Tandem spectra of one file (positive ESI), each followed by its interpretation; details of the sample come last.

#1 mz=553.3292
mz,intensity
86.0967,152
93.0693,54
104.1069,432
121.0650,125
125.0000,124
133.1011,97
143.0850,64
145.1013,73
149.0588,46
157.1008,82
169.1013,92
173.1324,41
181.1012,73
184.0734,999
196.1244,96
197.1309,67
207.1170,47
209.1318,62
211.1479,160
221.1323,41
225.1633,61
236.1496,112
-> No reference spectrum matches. Formula: undetermined. Low-mass fragments fit 169.1013 C13H13+, 157.1008 C12H13+, 145.1013 C11H13+, 143.0850 C11H11+, 133.1011 C10H13+, 121.0650 C8H9O+, 104.1069 C5H14NO+, 86.0967 C5H12N+. RT 15.7 min.

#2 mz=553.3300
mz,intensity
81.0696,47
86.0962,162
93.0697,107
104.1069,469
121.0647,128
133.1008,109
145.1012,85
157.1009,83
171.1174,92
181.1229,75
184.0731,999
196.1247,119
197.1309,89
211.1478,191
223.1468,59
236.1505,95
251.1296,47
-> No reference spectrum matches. Formula: undetermined. Low-mass fragments fit 171.1174 C13H15+, 157.1009 C12H13+, 145.1012 C11H13+, 133.1008 C10H13+, 104.1069 C5H14NO+, 93.0697 C7H9+, 86.0962 C5H12N+. RT 15.8 min.

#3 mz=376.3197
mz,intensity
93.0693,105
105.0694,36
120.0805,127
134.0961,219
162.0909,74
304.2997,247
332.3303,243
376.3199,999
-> Tentatively CCCCCCCCCCCCCCCNC(Cc1ccccc1)C(=O)O or a related isomer (C24H41NO2, [M+H]+). RT 15.9 min.
Structure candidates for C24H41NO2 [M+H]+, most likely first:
CCCCCCCCCCCCCCCNC(Cc1ccccc1)C(=O)O 69%
not listed 31%

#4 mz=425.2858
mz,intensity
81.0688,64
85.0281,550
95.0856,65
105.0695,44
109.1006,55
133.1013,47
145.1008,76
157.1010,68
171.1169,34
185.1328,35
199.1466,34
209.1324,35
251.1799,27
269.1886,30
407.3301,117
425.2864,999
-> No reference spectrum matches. Formula: undetermined. Low-mass fragments fit 171.1169 C13H15+, 157.1010 C12H13+, 145.1008 C11H13+, 133.1013 C10H13+, 109.1006 C8H13+, 105.0695 C8H9+, 95.0856 C7H11+, 85.0281 C4H5O2+. RT 15.9 min.

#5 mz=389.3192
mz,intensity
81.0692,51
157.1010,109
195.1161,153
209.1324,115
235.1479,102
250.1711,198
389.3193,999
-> Best ion formula, uncertain: C29H41+. Another ion of the same compound would help confirm this. RT 15.9 min.

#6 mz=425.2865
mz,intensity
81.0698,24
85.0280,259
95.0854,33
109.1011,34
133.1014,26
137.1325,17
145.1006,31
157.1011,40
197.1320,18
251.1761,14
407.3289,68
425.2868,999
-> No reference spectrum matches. Ranked ion formulas (unconfirmed): C24H41O6+, score 0.15. Low-mass fragments fit 157.1011 C12H13+, 145.1006 C11H13+, 137.1325 C10H17+, 133.1014 C10H13+, 109.1011 C8H13+, 95.0854 C7H11+, 85.0280 C4H5O2+, 81.0698 C6H9+. RT 15.9 min.

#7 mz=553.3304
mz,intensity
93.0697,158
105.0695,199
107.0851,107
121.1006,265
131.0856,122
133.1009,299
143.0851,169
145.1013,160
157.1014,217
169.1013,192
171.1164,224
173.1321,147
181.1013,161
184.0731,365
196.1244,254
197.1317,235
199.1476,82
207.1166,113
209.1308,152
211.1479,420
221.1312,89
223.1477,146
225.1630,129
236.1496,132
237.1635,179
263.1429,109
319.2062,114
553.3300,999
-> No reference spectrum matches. Ranked ion formulas (unconfirmed): C37H45O4+, score 0.18. Low-mass fragments fit 171.1164 C13H15+, 169.1013 C13H13+, 157.1014 C12H13+, 145.1013 C11H13+, 143.0851 C11H11+, 133.1009 C10H13+, 121.1006 C9H13+, 105.0695 C8H9+. RT 16.0 min.

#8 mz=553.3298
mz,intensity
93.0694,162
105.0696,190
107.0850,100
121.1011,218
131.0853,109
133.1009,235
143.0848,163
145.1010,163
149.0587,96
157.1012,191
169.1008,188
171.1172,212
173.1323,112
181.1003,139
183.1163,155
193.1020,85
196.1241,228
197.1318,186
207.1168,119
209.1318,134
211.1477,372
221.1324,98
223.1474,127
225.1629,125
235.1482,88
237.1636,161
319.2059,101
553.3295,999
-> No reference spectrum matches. Ranked ion formulas (unconfirmed): C37H45O4+, score 0.52. Top candidate: [M+H]+ of C37H44O4. Low-mass fragments fit 171.1172 C13H15+, 169.1008 C13H13+, 157.1012 C12H13+, 145.1010 C11H13+, 143.0848 C11H11+, 133.1009 C10H13+, 121.1011 C9H13+, 105.0696 C8H9+. RT 16.0 min.

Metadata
Species: Orbicella faveolata
Mass spectrometer: impact II
Preparation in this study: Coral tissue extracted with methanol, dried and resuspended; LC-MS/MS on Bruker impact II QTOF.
This injection: material: coral tissue extract; setting: ECA; treatment: epoxy; health: healthy (SCTLD absent); time: Fall
Data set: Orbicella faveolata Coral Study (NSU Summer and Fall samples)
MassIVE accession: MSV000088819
